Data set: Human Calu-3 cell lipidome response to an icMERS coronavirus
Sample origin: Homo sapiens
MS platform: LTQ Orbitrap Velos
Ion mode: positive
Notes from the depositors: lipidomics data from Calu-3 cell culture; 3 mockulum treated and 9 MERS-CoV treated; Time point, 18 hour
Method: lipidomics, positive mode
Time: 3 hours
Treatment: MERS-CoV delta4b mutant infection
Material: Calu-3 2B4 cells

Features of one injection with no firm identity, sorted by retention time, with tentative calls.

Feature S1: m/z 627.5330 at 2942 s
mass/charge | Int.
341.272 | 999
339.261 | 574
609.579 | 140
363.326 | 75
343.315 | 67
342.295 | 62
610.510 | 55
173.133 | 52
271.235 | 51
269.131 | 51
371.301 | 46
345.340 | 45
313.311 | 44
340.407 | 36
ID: Tentative composition C41H71O4+. A better scan would help confirm this.

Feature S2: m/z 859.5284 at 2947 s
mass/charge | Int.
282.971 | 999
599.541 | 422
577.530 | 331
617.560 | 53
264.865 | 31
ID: Tentative composition C43H81NaO13P+. A better scan would help confirm this.

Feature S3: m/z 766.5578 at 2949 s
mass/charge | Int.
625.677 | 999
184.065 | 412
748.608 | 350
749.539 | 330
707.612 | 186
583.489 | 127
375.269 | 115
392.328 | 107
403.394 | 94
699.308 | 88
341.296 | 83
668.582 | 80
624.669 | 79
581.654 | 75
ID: Tentative composition C40H81NO10P+. A better scan would help confirm this.

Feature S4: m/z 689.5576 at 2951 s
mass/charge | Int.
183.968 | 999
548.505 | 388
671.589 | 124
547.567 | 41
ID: Tentative composition C38H78N2O6P+. A better scan would help confirm this.

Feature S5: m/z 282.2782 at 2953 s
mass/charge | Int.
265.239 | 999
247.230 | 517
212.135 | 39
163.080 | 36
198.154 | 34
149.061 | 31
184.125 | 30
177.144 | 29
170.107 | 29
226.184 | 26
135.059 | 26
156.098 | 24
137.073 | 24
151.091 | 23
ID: Ion formula C18H36NO+; adduct and structure open. A better scan would help confirm this.

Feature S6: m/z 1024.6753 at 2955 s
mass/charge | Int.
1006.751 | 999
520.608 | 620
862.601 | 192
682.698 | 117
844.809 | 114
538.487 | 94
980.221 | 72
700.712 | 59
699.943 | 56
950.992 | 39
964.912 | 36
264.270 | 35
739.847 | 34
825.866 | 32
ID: Tentative composition C52H98NO18+. Some main peaks are unassigned, so the spectrum may be mixed.

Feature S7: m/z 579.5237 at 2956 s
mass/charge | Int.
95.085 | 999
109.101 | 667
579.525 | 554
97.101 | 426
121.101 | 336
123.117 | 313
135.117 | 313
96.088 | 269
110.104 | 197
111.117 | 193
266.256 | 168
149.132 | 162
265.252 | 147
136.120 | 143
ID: By mass alone: 149.132 C11H17+, 135.117 C10H15+, 123.117 C9H15+, 121.101 C9H13+, 111.117 C8H15+, 109.101 C8H13+, 97.101 C7H13+, 95.085 C7H11+. Tentative formulas, best first: C39H67N2O+, score 0.15.

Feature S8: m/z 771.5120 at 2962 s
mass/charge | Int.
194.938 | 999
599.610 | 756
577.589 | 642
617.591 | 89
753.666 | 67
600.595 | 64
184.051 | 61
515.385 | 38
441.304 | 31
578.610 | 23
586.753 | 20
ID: Tentative composition C40H77NaO10P+. A better scan would help confirm this.

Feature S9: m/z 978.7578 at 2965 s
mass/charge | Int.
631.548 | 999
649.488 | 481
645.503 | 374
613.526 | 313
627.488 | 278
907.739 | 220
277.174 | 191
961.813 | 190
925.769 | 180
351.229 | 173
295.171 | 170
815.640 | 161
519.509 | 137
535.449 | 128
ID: Tentative composition C57H104NO11+. A better scan would help confirm this.

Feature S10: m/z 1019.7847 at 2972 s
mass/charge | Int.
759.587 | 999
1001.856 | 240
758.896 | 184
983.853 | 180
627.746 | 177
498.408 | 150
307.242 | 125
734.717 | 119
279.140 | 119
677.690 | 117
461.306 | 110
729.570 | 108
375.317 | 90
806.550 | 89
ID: Tentative composition C59H107N2O11+. This ion alone may not settle the call.
Peak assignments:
- 759.587 C45H79N2O7+
- 734.717 C51H92NO+
- 677.690 C44H89N2O2+
- 498.408 C36H52N+
- 461.306 C31H41O3+
- 307.242 C23H31+

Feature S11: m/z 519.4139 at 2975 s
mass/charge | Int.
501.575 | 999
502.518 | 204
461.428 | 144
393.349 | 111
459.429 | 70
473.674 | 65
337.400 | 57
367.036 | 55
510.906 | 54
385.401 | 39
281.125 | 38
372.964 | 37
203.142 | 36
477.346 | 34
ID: Tentative composition C31H55N2O4+. A better scan would help confirm this.

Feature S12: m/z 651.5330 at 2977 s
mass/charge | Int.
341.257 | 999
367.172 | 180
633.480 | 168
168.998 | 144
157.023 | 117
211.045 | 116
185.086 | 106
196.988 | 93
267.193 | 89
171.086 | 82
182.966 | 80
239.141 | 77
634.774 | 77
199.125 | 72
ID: Ion formula C43H71O4+; adduct and structure open. A better scan would help confirm this.

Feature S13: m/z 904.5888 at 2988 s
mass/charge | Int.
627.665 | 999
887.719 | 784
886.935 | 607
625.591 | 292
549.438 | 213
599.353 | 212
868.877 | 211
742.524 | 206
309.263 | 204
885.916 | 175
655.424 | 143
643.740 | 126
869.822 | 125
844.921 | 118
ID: Tentative composition C47H87NO13P+. Some main peaks are unassigned, so the spectrum may be mixed.

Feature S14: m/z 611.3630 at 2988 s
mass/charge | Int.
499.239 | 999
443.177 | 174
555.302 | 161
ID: Tentative composition C40H52O3P+.
Candidates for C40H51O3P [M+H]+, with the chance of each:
- CC(C)(C)c1ccc(OP(Oc2ccc(-c3ccccc3)cc2)Oc2ccc(C(C)(C)C)cc2C(C)(C)C)c(C(C)(C)C)c1 (in silico): 0.10
- something else: 0.90
Peak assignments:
- 555.302 C36H44O3P+ (C4H8 lost)
- 499.239 C32H36O3P+
- 443.177 C28H28O3P+

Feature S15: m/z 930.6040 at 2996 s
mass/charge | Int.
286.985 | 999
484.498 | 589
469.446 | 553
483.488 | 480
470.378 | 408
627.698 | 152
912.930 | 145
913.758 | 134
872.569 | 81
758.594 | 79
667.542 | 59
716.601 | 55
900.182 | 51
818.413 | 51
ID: Tentative composition C49H89NO13P+. A better scan would help confirm this.
